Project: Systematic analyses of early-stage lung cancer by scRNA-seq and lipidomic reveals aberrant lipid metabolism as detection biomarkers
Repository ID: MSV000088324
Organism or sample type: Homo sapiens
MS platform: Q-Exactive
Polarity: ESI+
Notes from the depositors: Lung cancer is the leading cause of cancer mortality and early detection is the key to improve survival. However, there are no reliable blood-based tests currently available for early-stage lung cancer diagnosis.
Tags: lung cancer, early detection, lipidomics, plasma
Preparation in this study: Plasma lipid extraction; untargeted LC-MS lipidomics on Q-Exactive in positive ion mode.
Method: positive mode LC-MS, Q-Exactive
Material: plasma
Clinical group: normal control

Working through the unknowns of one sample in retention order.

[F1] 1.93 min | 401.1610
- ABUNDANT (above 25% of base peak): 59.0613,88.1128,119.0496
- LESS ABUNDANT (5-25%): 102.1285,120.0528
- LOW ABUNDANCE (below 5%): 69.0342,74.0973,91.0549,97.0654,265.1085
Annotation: Ion C22H25O7+, likely [M+H]+ of C22H24O7; structure open. Some main peaks are unassigned, so the spectrum may be mixed.

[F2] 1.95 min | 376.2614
- ABUNDANT (above 25% of base peak): 59.0613 [C2H7N2+],88.1128 [C5H14N+],376.2604 [C21H34N3O3+ (precursor)]
- LESS ABUNDANT (5-25%): 57.0708 [C4H9+],209.1290 [C11H17N2O2+],275.1762 [C16H23N2O2+],292.2027 [C16H26N3O2+ (C5H8O lost)],293.1858 [C16H25N2O3+ (C5H9N lost)],302.1870 [C17H24N3O2+ (C4H10O lost)]
- LOW ABUNDANCE (below 5%): 60.0815 [C3H10N+],69.0344 [C4H5O+],85.0292 [C4H5O2+],89.1159,97.0656 [C6H9O+],99.0449 [C5H7O2+],101.0603 [C5H9O2+],102.1282 [C6H16N+],113.0604 [C6H9O2+],125.0716 [C6H9N2O+],126.0554 [C6H8NO2+],218.1294 [C12H16N3O+],219.1131 [C12H15N2O2+],303.1903
Annotation: [M+H]+ of C21H33N3O3; best candidate, uncertain: CC(C)(C)C(=O)Nc1cc(NC(=O)C(C)(C)C)cc(NC(=O)C(C)(C)C)c1. Likely class: Benzene and substituted derivatives.
Ranked candidates for C21H33N3O3 [M+H]+: CC(C)(C)C(=O)Nc1cc(NC(=O)C(C)(C)C)cc(NC(=O)C(C)(C)C)c1: 0.64; CC(C)(C)C(=O)Nc1cccc(NC(=O)C(C)(C)C)c1NC(=O)C(C)(C)C: 0.04; N-[3,5-bis(2-methylbutanoylamino)phenyl]-2-methylbutanamide, CCC(C)C(=O)Nc1cc(NC(=O)C(C)CC)cc(NC(=O)C(C)CC)c1: 0.04; CC(C)CC(=O)Nc1cc(NC(=O)C(C)(C)C)cc(NC(=O)C(C)(C)C)c1: 0.03; other: 0.25

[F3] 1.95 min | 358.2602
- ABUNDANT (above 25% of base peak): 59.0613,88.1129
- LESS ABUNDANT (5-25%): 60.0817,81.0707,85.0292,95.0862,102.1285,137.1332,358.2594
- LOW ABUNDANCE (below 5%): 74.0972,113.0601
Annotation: Tentative composition C19H36NO5+. This ion alone may not settle the call.

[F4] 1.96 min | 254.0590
- ABUNDANT (above 25% of base peak): 158.0604 [C10H8NO+ (C2H5ClO2 lost)],186.0555 [C11H8NO2+ (CH5ClO lost)]
- LESS ABUNDANT (5-25%): 130.0656 [C9H8N+],159.0638,222.0321 [C11H9ClNO2+ (CH4O lost)]
Annotation: Tentative composition C12H13ClNO3+.

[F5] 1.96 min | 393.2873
- ABUNDANT (above 25% of base peak): 376.2601 [C21H34N3O3+ (NH3 lost)]
- LESS ABUNDANT (5-25%): 302.1868,377.2632
- LOW ABUNDANCE (below 5%): 209.1289 [C11H17N2O2+],292.2025 [C16H26N3O2+],293.1852
Annotation: [M+NH4]+ of C21H33N3O3; best candidate, uncertain: CC(C)(C)C(=O)Nc1cc(NC(=O)C(C)(C)C)cc(NC(=O)C(C)(C)C)c1.
Ranked candidates for C21H33N3O3 [M+NH4]+: CC(C)(C)C(=O)Nc1cc(NC(=O)C(C)(C)C)cc(NC(=O)C(C)(C)C)c1: 0.67; N-[3,5-bis(2-methylbutanoylamino)phenyl]-2-methylbutanamide, CCC(C)C(=O)Nc1cc(NC(=O)C(C)CC)cc(NC(=O)C(C)CC)c1: 0.05; other: 0.28

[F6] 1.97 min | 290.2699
- ABUNDANT (above 25% of base peak): 228.2327 [C14H30NO+ (C2H6O2 lost)],290.2697 [C16H36NO3+ (precursor)]
- LESS ABUNDANT (5-25%): 70.0660 [C4H8N+],88.0765 [C4H10NO+],102.0921 [C5H12NO+],229.2363
- LOW ABUNDANCE (below 5%): 57.0707 [C4H9+],69.0341 [C4H5O+],71.0862 [C5H11+],74.0607 [C3H8NO+],77.0161,79.0127,85.0293 [C4H5O2+],89.0156,91.0315,101.0602 [C5H9O2+],111.0446,121.1016 [C9H13+],173.0809,227.0812,259.1081,272.2595 [C16H34NO2+ (H2O lost)]
Annotation: [M+H]+ of C16H35NO3; a weak lead is 2-[decyl-[2-(2-hydroxyethoxy)ethyl]amino]ethanol, CCCCCCCCCCN(CCO)CCOCCO or something close to it.
Ranked candidates for C16H35NO3 [M+H]+: 2-[decyl-[2-(2-hydroxyethoxy)ethyl]amino]ethanol, CCCCCCCCCCN(CCO)CCOCCO: 0.69; other: 0.31

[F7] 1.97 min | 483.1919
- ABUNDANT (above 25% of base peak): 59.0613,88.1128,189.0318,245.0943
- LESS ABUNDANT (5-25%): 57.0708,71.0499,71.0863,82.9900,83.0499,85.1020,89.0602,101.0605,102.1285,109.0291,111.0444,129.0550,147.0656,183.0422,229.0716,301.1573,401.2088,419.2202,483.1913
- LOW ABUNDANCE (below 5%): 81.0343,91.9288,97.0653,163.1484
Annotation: Small ions: 102.1285 C6H16N+, 89.0602 C4H9O2+, 88.1128 C5H14N+, 85.1020 C6H13+, 71.0863 C5H11+, 59.0613 C2H7N2+, 57.0708 C4H9+.

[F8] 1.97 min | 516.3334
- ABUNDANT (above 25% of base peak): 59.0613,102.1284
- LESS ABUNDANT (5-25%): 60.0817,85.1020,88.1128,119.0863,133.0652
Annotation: Small ions: 119.0863 C9H11+, 102.1284 C6H16N+, 88.1128 C5H14N+, 85.1020 C6H13+, 60.0817 C3H10N+, 59.0613 C2H7N2+.

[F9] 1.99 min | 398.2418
- ABUNDANT (above 25% of base peak): 398.2423 [C21H33N3NaO3+ (precursor)]
- LESS ABUNDANT (5-25%): 59.0613 [C2H7N2+],88.1129 [C5H14N+],119.0860 [C9H11+]
- LOW ABUNDANCE (below 5%): 99.0448 [C5H7O2+],102.1285 [C6H16N+],119.0497 [C8H7O+],120.0893
Annotation: Tentative composition C21H33N3NaO3+. This ion alone may not settle the call.

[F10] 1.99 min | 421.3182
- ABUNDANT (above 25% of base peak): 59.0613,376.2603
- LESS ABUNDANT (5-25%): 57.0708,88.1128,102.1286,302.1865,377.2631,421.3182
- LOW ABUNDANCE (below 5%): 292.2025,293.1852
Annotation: Losses from the precursor: C2H7N to 376.2603. Small ions: 102.1286 C6H16N+, 88.1128 C5H14N+, 59.0613 C2H7N2+, 57.0708 C4H9+. Ranked ion formulas (unconfirmed): C23H41N4O3+, score 0.09.

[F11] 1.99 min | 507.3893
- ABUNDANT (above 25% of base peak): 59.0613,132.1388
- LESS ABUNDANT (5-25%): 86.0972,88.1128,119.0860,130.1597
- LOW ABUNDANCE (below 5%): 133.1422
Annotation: Small ions: 132.1388 C7H18NO+, 130.1597 C8H20N+, 119.0860 C9H11+, 88.1128 C5H14N+, 86.0972 C5H12N+, 59.0613 C2H7N2+.

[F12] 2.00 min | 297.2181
- ABUNDANT (above 25% of base peak): 74.0609 [C3H8NO+],133.0652 [C9H9O+],138.1280 [C9H16N+],265.1915 [C15H25N2O2+ (CH4O lost)],297.2180 [C16H29N2O3+ (precursor)]
- LESS ABUNDANT (5-25%): 58.0659 [C3H8N+],59.0610 [C2H7N2+],67.0551 [C5H7+],71.0862 [C5H11+],81.0705 [C6H9+],95.0860 [C7H11+],100.0764 [C5H10NO+],109.1017 [C8H13+],110.0608 [C6H8NO+],112.0760 [C6H10NO+],123.1170 [C9H15+],134.0688,158.0601 [C10H8NO+],169.1340 [C9H17N2O+],176.1074,186.0554,195.1385 [C12H19O2+],279.2322,279.2800
- LOW ABUNDANCE (below 5%): 136.0759 [C8H10NO+],156.1380 [C9H18NO+],185.1654 [C10H21N2O+],192.1387 [C12H18NO+]
Annotation: Tentative composition C16H29N2O3+. This spectrum alone may not be enough to confirm it.

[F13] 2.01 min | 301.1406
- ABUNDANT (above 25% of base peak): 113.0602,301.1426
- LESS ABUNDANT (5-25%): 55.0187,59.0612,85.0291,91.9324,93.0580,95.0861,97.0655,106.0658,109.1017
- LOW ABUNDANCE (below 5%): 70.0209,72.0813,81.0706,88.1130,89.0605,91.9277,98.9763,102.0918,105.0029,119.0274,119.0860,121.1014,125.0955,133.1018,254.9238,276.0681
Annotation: Small ions: 133.1018 C10H13+, 119.0860 C9H11+, 109.1017 C8H13+, 106.0658 C7H8N+, 95.0861 C7H11+, 89.0605 C4H9O2+, 88.1130 C5H14N+, 85.0291 C4H5O2+, 81.0706 C6H9+, 59.0612 C2H7N2+, 55.0187 C3H3O+.

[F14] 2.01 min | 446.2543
- ABUNDANT (above 25% of base peak): 119.0860 [C9H11+],135.0809 [C9H11O+],149.0237 [C8H5O3+]
- LESS ABUNDANT (5-25%): 59.0613,69.0344 [C4H5O+],88.1129,107.0861 [C8H11+],120.0894,167.0341 [C8H7O4+],415.2126 [C24H31O6+ (CH5N lost)]
- LOW ABUNDANCE (below 5%): 85.1018 [C6H13+],102.1285,281.1393 [C15H21O5+]
Annotation: Ion C25H36NO6+, likely [M+NH4]+ of C25H32O6; structure open. This scan alone may not settle the call.
Ranked candidates for C25H32O6 [M+NH4]+: Cc1ccc(C2OC(C(O)CO)C3OC(c4ccc(C)c(C)c4)OC(C)C3O2)cc1C: 0.12; Cc1ccc(C2OC3COC(c4ccc(C(C)C)cc4)OC3C(C(O)CO)O2)cc1C: 0.08; Cc1ccc(C2OCC3OC(c4ccc(C(C)C)cc4)OC(C(O)CO)C3O2)cc1C: 0.05; other: 0.75

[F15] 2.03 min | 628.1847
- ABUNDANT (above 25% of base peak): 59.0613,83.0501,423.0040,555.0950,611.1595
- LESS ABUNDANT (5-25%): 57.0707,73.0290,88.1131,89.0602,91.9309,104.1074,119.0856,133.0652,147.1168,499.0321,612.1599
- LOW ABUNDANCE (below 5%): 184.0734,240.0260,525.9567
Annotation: Losses from the precursor: NH3 to 611.1595. Small ions: 104.1074 C5H14NO+, 89.0602 C4H9O2+, 88.1131 C5H14N+, 73.0290 C3H5O2+, 59.0613 C2H7N2+, 57.0707 C4H9+. Ranked ion formulas (unconfirmed): C22H34N3O18+, score 0.48.

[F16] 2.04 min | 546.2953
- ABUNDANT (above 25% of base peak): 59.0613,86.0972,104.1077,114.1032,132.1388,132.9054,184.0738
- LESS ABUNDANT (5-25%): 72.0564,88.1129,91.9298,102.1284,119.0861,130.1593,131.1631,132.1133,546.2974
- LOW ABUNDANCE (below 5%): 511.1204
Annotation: Small ions: 132.1388 C7H18NO+, 132.1133 C5H14N3O+, 130.1593 C8H20N+, 119.0861 C9H11+, 104.1077 C5H14NO+, 102.1284 C6H16N+, 88.1129 C5H14N+, 86.0972 C5H12N+, 59.0613 C2H7N2+.

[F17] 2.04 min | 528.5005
- ABUNDANT (above 25% of base peak): 57.0708 [C4H9+],59.0613,71.0863 [C5H11+],85.1019 [C6H13+],88.1128,101.0604 [C5H9O2+],111.0444 [C6H7O2+],114.0666,114.1031,119.0860 [C9H11+],129.0553 [C6H9O3+],311.2584
- LESS ABUNDANT (5-25%): 91.9285,91.9346,99.1176 [C7H15+],102.1283,113.0715,113.1078,114.1283,115.0870,135.0806 [C9H11O+],147.0654 [C6H11O4+],329.2687 [C19H37O4+],396.0952,415.2151,511.4727 [C32H63O4+ (NH3 lost)]
- LOW ABUNDANCE (below 5%): 303.1844,312.2634
Annotation: Ion formula C32H66NO4+; adduct and structure open. Likely class: Fatty Acyls.

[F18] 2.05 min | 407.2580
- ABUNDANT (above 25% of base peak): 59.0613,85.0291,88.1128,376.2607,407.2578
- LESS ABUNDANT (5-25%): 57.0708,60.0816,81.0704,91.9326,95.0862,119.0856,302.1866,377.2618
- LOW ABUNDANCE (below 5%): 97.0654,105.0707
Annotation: Small ions: 95.0862 C7H11+, 88.1128 C5H14N+, 85.0291 C4H5O2+, 81.0704 C6H9+, 60.0816 C3H10N+, 59.0613 C2H7N2+, 57.0708 C4H9+.

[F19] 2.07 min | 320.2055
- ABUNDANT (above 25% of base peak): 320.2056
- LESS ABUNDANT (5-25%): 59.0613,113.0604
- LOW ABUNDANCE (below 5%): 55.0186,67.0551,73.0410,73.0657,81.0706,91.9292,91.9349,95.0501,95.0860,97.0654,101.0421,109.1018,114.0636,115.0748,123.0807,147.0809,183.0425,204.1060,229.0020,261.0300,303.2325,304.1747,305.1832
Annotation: Tentative composition C15H30NO6+. This spectrum alone may not be enough to confirm it.
